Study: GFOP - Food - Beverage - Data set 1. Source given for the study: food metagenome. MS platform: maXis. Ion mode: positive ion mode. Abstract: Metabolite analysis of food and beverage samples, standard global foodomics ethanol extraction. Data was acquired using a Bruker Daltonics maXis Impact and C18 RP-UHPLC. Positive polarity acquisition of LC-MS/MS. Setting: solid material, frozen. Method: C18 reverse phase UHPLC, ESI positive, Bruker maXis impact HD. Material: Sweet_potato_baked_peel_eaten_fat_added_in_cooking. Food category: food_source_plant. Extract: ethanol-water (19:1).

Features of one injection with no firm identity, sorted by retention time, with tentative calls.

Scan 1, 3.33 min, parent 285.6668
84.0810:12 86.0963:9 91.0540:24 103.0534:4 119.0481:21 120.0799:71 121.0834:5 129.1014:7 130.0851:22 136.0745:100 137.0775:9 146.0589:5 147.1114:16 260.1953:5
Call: By mass alone: 84.0810 C5H10N+.

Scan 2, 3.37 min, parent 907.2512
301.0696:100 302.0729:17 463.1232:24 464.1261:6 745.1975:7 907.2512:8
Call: C41H47O23+; most likely C41H47O23 as [M]+. No structure assigned. Likely class: Flavonoids.
Possible structures for C41H47O23 [M]+ (probability): Peonidin 3-p-hydroxybenzoyl sophoroside-5-glucoside, COc1cc(-c2[o+]c3cc(O)cc(OC4OC(CO)C(O)C(O)C4O)c3cc2OC2OC(COC(=O)c3ccc(O)cc3)C(O)C(O)C2OC2OC(CO)C(O)C(O)C2O)ccc1O, p=19%; none of these, p=81%
Assigned peaks: m/z 301.0696 C16H13O6+; m/z 907.2512 precursor

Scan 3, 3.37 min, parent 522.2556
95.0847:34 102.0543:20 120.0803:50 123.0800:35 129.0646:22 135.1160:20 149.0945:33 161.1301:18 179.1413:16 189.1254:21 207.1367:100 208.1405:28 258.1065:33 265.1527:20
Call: By mass alone: 135.1160 C10H15+, 120.0803 C8H10N+, 102.0543 C4H8NO2+, 95.0847 C7H11+. Possible markers: 120.0803 (phenylalanine immonium).

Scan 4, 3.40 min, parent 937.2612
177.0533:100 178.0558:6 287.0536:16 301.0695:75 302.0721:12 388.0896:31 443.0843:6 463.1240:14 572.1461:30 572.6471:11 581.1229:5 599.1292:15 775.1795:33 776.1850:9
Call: Tentative composition C42H49O24+.
Assigned peaks: m/z 177.0533 C10H9O3+; m/z 287.0536 C15H11O6+; m/z 301.0695 C16H13O6+; m/z 581.1229 C29H25O13+; m/z 599.1292 C18H31O22+; m/z 775.1795 C39H35O17+

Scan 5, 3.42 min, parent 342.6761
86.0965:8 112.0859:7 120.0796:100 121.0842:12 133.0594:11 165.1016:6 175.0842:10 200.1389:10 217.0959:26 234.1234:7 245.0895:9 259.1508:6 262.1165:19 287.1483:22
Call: By mass alone: 86.0965 C5H12N+.

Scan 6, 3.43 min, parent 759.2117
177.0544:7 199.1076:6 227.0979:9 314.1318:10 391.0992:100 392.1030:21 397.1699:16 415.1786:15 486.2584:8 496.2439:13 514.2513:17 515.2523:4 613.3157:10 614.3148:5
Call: Tentative composition C34H40NaO18+.
Assigned peaks: m/z 177.0544 C10H9O3+; m/z 199.1076 C12H16NaO+; m/z 397.1699 C16H29O11+; m/z 415.1786 C16H31O12+

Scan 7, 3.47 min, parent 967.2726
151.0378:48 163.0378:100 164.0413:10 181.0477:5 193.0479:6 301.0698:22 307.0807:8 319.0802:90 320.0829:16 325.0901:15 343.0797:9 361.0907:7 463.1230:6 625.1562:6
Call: Tentative composition C43H51O25+.
Assigned peaks: m/z 151.0378 C8H7O3+; m/z 163.0378 C9H7O3+; m/z 181.0477 C9H9O4+; m/z 193.0479 C10H9O4+; m/z 301.0698 C16H13O6+; m/z 307.0807 C15H15O7+; m/z 319.0802 C16H15O7+; m/z 325.0901 C15H17O8+; m/z 343.0797 C18H15O7+; m/z 361.0907 C18H17O8+

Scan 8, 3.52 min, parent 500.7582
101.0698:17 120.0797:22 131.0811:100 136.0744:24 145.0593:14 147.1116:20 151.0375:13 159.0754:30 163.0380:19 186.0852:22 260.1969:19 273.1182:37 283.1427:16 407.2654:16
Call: By mass alone: 120.0797 C8H10N+, 101.0698 C4H9N2O+. Possible markers: 120.0797 (phenylalanine immonium).

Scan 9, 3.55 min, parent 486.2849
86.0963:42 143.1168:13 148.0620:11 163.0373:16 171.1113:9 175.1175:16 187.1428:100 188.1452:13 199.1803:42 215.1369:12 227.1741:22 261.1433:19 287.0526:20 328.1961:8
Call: By mass alone: 86.0963 C5H12N+. Possible markers: 86.0963 (leucine or isoleucine immonium).

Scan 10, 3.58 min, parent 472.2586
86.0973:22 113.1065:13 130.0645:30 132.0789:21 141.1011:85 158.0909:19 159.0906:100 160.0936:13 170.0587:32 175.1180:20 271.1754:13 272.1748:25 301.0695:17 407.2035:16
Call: By mass alone: 130.0645 C9H8N+, 113.1065 C6H13N2+, 86.0973 C5H12N+. Possible markers: 130.0645 (indole methylene), 86.0973 (leucine or isoleucine immonium).

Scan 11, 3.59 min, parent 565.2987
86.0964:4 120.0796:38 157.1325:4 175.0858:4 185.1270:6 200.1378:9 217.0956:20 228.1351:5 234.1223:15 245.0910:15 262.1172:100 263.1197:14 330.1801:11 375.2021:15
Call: C26H41N6O8+; most likely C26H40N6O8 as [M+H]+. No structure assigned. Likely class: Polypeptides. A better scan would help confirm this.
Possible structures for C26H40N6O8 [M+H]+ (probability): CC(C)CC(NC(=O)CNC(=O)C(N)C(C)C)C(=O)NC(CC(N)=O)C(=O)NC(Cc1ccc(O)cc1)C(=O)O (in silico), p=12%; none of these, p=88%
Assigned peaks: m/z 86.0964 C5H12N+; m/z 120.0796 C8H10N+; m/z 157.1325 C8H17N2O+; m/z 175.0858 C10H11N2O+; m/z 185.1270 C9H17N2O2+; m/z 200.1378 C9H18N3O2+; m/z 217.0956 C12H13N2O2+; m/z 234.1223 C12H16N3O2+; m/z 245.0910 C13H13N2O3+; m/z 262.1172 C13H16N3O3+

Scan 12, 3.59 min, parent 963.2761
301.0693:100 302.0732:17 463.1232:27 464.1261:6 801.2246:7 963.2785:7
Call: Tentatively COc1cc(C=CC(=O)OC2C(O)C(COC3OC(C)C(O)C(O)C3O)OC(Oc3cc4c(OC5OC(CO)C(O)C(O)C5O)cc(O)cc4[o+]c3-c3cc(O)c(O)c(OC)c3)C2O)ccc1O or a related isomer (C44H51O24, [M]+). Likely class: Flavonoids.
Assigned peaks: m/z 301.0693 C16H13O6+; m/z 963.2785 precursor

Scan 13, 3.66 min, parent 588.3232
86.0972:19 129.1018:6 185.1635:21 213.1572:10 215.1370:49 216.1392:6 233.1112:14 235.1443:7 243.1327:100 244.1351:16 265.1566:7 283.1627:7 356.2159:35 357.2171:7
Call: Tentatively CCC(C)C(NC(=O)C(N)CCC(=O)O)C(=O)NC(CC(C)C)C(=O)NC(CC(=O)O)C(=O)NC(C(=O)O)C(C)C or a related isomer (C26H45N5O10, [M+H]+).
Assigned peaks: m/z 86.0972 C5H12N+; m/z 129.1018 C6H13N2O+; m/z 185.1635 C10H21N2O+; m/z 213.1572 C11H21N2O2+; m/z 215.1370 C10H19N2O3+; m/z 233.1112 C9H17N2O5+; m/z 235.1443 C13H19N2O2+; m/z 243.1327 C11H19N2O4+; m/z 265.1566 C19H21O+; m/z 283.1627 C14H23N2O4+; m/z 356.2159 C17H30N3O5+

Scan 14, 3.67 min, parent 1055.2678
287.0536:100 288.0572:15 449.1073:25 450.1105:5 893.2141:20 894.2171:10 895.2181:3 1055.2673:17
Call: Tentative composition C49H51O26+.
Assigned peaks: m/z 287.0536 C15H11O6+; m/z 1055.2673 precursor

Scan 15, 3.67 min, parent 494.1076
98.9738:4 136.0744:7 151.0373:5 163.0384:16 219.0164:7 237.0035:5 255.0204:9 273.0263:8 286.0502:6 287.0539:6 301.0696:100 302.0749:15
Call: Candidate ion formulas, none certain: C25H20NO10+ (score 0.23, explains 95%); C22H24NO10S+ (score 0.09, explains 100%).

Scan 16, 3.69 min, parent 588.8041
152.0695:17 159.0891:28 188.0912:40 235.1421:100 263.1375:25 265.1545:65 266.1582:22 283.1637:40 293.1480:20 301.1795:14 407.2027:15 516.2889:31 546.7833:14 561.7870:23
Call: Precursor loses HCN to 561.7870.

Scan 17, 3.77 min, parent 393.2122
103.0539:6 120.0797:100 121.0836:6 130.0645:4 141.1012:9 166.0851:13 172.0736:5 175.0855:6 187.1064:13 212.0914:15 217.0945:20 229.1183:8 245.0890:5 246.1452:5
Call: C19H29N4O5+; most likely C19H28N4O5 as [M+H]+. No structure assigned.
Possible structures for C19H28N4O5 [M+H]+ (probability): Phe-Asn-Ile, CCC(C)C(NC(=O)C(CC(N)=O)NC(=O)C(N)Cc1ccccc1)C(=O)O, p=12%; Phe-Asn-Leu, CC(C)CC(NC(=O)C(CC(N)=O)NC(=O)C(N)Cc1ccccc1)C(=O)O, p=4%; none of these, p=84%
Assigned peaks: m/z 103.0539 C8H7+; m/z 120.0797 C8H10N+; m/z 141.1012 C7H13N2O+; m/z 166.0851 C9H12NO2+; m/z 172.0736 C11H10NO+; m/z 175.0855 C10H11N2O+; m/z 187.1064 C8H15N2O3+; m/z 212.0914 C10H14NO4+; m/z 217.0945 C12H13N2O2+; m/z 229.1183 C10H17N2O4+; m/z 245.0890 C13H13N2O3+

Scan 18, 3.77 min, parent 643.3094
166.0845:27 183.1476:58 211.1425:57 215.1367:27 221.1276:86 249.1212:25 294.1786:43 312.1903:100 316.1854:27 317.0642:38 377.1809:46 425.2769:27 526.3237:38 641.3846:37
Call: Unassigned.

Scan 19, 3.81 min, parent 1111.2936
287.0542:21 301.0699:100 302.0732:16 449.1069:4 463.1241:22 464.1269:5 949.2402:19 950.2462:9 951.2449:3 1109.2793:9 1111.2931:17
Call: Tentatively COc1cc(C=CC(=O)OCC2OC(OC3C(Oc4cc5c(OC6OC(CO)C(O)C(O)C6O)cc(O)cc5[o+]c4-c4ccc(O)c(OC)c4)OC(OC(=O)C=Cc4ccc(O)c(O)c4)C(O)C3O)C(O)C(O)C2O)ccc1O or a related isomer (C52H55O27, [M]+). Likely class: Flavonoids.
Possible structures for C52H55O27 [M]+ (probability): YGM 4B, COc1cc(-c2[o+]c3cc(O)cc(OC4OC(CO)C(O)C(O)C4O)c3cc2OC2OC(COC(=O)C=Cc3ccc(O)c(O)c3)C(O)C(O)C2OC2OC(COC(=O)C=Cc3ccc(O)c(O)c3)C(O)C(O)C2O)ccc1O, p=21%; COc1cc(C=CC(=O)OCC2OC(OC3C(Oc4cc5c(OC6OC(CO)C(O)C(O)C6O)cc(O)cc5[o+]c4-c4ccc(O)c(OC)c4)OC(OC(=O)C=Cc4ccc(O)c(O)c4)C(O)C3O)C(O)C(O)C2O)ccc1O, p=4%; none of these, p=75%
Assigned peaks: m/z 287.0542 C15H11O6+; m/z 301.0699 C16H13O6+; m/z 1111.2931 precursor

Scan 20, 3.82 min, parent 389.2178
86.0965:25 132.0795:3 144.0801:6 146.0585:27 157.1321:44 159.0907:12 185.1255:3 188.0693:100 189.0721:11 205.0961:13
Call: Tentatively CC(C)CC(NC(=O)C(C)N)C(=O)NC(Cc1c[nH]c2ccccc12)C(=O)O or a related isomer (C20H28N4O4, [M+H]+).
Possible structures for C20H28N4O4 [M+H]+ (probability): CC(C)CC(NC(=O)C(C)N)C(=O)NC(Cc1c[nH]c2ccccc12)C(=O)O, p=31%; CCC(C)C(NC(=O)C(C)N)C(=O)NC(Cc1c[nH]c2ccccc12)C(=O)O, p=4%; none of these, p=65%
Assigned peaks: m/z 86.0965 C5H12N+; m/z 144.0801 C10H10N+; m/z 146.0585 C9H8NO+; m/z 157.1321 C8H17N2O+; m/z 159.0907 C10H11N2+; m/z 188.0693 C11H10NO2+; m/z 205.0961 C11H13N2O2+

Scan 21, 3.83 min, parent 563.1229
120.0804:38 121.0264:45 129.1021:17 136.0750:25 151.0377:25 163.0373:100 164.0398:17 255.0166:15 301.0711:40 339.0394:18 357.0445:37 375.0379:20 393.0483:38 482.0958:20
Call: By mass alone: 120.0804 C8H10N+. Possible markers: 120.0804 (phenylalanine immonium).

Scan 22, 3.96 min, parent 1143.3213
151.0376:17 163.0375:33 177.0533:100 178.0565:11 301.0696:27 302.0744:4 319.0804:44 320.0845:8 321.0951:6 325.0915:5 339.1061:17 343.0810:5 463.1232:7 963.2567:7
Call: Tentative composition C53H59O28+. This ion alone may not settle the call.
Assigned peaks: m/z 151.0376 C8H7O3+; m/z 163.0375 C9H7O3+; m/z 177.0533 C10H9O3+; m/z 301.0696 C16H13O6+; m/z 319.0804 C16H15O7+; m/z 321.0951 C16H17O7+; m/z 325.0915 C15H17O8+; m/z 339.1061 C16H19O8+; m/z 343.0810 C18H15O7+

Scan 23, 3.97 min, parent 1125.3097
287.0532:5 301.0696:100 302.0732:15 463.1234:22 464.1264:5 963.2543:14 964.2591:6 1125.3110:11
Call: Tentatively COc1cc(C=CC(=O)OC2C(OC3C(Oc4cc5c(OC6OC(CO)C(O)C(O)C6O)cc(O)cc5[o+]c4-c4ccc(O)c(O)c4)OC(COC(=O)C=Cc4ccc(O)cc4)C(O)C3O)OC(CO)C(O)C2O)cc(OC)c1O or a related isomer (C53H57O27, [M]+). Likely class: Flavonoids.
Assigned peaks: m/z 287.0532 C15H11O6+; m/z 301.0696 C16H13O6+; m/z 1125.3110 precursor

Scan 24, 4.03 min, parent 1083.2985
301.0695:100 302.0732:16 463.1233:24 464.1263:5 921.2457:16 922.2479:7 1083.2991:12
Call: Tentative composition C51H55O26+.
Assigned peaks: m/z 301.0695 C16H13O6+; m/z 1083.2991 precursor

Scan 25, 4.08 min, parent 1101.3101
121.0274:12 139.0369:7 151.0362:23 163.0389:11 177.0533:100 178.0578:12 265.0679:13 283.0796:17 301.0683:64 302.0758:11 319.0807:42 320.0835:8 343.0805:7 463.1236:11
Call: Tentative composition C51H57O27+.
Assigned peaks: m/z 121.0274 C7H5O2+; m/z 139.0369 C7H7O3+; m/z 163.0389 C9H7O3+; m/z 177.0533 C10H9O3+; m/z 265.0679 C13H13O6+; m/z 283.0796 C13H15O7+; m/z 301.0683 C16H13O6+; m/z 319.0807 C16H15O7+; m/z 343.0805 C18H15O7+

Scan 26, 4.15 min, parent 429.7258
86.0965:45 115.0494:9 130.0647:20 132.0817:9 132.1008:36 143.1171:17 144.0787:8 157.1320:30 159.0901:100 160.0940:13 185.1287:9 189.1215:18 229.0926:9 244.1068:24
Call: By mass alone: 130.0647 C9H8N+, 86.0965 C5H12N+. Possible markers: 130.0647 (indole methylene), 86.0965 (leucine or isoleucine immonium).

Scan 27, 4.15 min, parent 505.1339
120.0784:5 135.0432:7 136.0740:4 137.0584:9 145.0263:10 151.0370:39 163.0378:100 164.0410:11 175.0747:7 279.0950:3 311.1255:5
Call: C24H25O12+; most likely C24H24O12 as [M+H]+. No structure assigned.
Possible structures for C24H24O12 [M+H]+ (probability): COc1cc(C(=O)OC2C(O)CC(O)(C(=O)O)CC2OC(=O)C=Cc2ccc(O)c(O)c2)ccc1O (in silico), p=13%; O=C(C=Cc1ccc(O)c(O)c1)OC1OC(CO)C(OC(=O)C=Cc2ccc(O)c(O)c2)C(O)C1O, p=5%; none of these, p=82%
Assigned peaks: m/z 135.0432 C8H7O2+; m/z 137.0584 C8H9O2+; m/z 145.0263 C9H5O2+; m/z 151.0370 C8H7O3+; m/z 163.0378 C9H7O3+; m/z 175.0747 C11H11O2+; m/z 311.1255 C19H19O4+

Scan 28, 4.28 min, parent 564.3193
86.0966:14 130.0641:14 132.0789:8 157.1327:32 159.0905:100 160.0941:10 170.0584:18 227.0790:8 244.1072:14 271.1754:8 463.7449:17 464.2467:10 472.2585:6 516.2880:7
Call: By mass alone: 130.0641 C9H8N+, 86.0966 C5H12N+.

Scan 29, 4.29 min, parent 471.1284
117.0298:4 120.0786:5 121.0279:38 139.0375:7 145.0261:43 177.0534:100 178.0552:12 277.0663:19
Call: Tentative composition C24H23O10+.
Assigned peaks: m/z 121.0279 C7H5O2+; m/z 139.0375 C7H7O3+; m/z 145.0261 C9H5O2+; m/z 177.0534 C10H9O3+; m/z 277.0663 C14H13O6+
